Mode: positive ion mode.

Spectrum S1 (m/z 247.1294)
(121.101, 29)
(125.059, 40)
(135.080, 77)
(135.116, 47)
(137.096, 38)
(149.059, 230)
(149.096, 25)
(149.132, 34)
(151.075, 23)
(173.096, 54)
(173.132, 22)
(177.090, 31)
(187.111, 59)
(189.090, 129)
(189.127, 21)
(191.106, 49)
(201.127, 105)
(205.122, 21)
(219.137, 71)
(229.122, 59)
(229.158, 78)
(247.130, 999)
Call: By mass alone: 151.075 C9H11O2+, 149.132 C11H17+, 149.096 C10H13O+, 137.096 C9H13O+, 135.116 C10H15+, 135.080 C9H11O+, 125.059 C7H9O2+, 121.101 C9H13+. tR 371 s.

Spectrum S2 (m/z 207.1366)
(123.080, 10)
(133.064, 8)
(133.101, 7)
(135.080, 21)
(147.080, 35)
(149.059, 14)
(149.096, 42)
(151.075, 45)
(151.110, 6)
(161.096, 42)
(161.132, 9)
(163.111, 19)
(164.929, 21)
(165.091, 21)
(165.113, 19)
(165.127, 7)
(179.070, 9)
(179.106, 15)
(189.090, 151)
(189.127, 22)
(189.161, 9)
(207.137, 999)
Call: Ion C13H19O2+, likely [M+H]+ of C13H18O2; structure open. (p = 0.72). tR 385 s.
Peak formulas, by exact mass: m/z 123.080 C8H11O+; m/z 133.064 C9H9O+; m/z 133.101 C10H13+; m/z 135.080 C9H11O+; m/z 147.080 C10H11O+; m/z 149.059 C9H9O2+; m/z 149.096 C10H13O+; m/z 151.075 C9H11O2+; m/z 161.096 C11H13O+; m/z 161.132 C12H17+; m/z 163.111 C11H15O+; m/z 165.091 C10H13O2+; m/z 165.127 C11H17O+; m/z 179.106 C11H15O2+; m/z 189.127 C13H17O+; m/z 207.137 C13H19O2+ precursor

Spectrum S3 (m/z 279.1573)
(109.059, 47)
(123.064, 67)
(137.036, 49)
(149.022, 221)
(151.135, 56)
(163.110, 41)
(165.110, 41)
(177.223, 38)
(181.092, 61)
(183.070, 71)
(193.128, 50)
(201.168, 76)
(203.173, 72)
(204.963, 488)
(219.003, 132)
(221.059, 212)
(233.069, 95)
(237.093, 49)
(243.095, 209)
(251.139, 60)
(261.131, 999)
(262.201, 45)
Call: The ion is C16H23O4+. This scan alone may not settle the call. Much of the strong signal is not assigned to this ion. tR 390 s.

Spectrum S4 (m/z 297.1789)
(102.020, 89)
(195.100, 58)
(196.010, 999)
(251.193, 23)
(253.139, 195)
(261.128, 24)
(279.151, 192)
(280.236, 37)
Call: The ion is C15H25N2O4+. This scan alone may not settle the call. Much of the strong signal is not assigned to this ion. tR 397 s.

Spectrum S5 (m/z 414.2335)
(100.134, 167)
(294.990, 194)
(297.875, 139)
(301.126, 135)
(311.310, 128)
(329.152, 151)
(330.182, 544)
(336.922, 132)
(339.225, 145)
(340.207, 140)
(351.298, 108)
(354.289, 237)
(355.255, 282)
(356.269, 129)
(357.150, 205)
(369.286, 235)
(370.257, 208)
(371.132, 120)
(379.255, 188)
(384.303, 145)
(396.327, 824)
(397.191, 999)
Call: Tentative composition C21H33N3NaO4+. Another ion of the same compound would help confirm this. tR 399 s.

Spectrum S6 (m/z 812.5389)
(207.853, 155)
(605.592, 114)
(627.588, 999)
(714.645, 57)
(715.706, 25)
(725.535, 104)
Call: Tentative composition C44H79NO10P+. tR 400 s.

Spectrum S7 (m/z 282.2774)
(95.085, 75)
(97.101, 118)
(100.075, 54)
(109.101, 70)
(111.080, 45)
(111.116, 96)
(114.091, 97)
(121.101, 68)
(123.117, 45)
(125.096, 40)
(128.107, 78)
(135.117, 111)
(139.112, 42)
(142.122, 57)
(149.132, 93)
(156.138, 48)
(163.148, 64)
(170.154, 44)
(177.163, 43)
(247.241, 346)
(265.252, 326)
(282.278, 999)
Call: Tentatively the lipid FA 18:1 amide (C18H35NO, [M+H]+). (p = 0.61). tR 401 s.
Peak formulas, by exact mass: m/z 95.085 C7H11+; m/z 97.101 C7H13+; m/z 100.075 C5H10NO+; m/z 109.101 C8H13+; m/z 111.080 C7H11O+; m/z 111.116 C8H15+; m/z 114.091 C6H12NO+; m/z 121.101 C9H13+; m/z 123.117 C9H15+; m/z 125.096 C8H13O+; m/z 128.107 C7H14NO+; m/z 135.117 C10H15+; m/z 139.112 C9H15O+; m/z 142.122 C8H16NO+; m/z 149.132 C11H17+; m/z 156.138 C9H18NO+; m/z 170.154 C10H20NO+; m/z 247.241 C18H31+; m/z 265.252 C18H33O+; m/z 282.278 C18H36NO+ precursor

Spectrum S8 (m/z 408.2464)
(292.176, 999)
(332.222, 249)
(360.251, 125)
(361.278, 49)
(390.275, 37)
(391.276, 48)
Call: Formula candidates: C21H34N3O5+, score 0.10. tR 407 s.

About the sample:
Species: Homo sapiens
Instrument: LTQ Orbitrap Velos
Preparation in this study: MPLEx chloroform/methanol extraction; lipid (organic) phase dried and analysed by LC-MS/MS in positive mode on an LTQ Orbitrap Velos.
Material: Calu-3 2B4 cells
Time: 0 hours
Treatment: MERS-CoV delta35 mutant infection
Method: lipidomics, positive mode
Title: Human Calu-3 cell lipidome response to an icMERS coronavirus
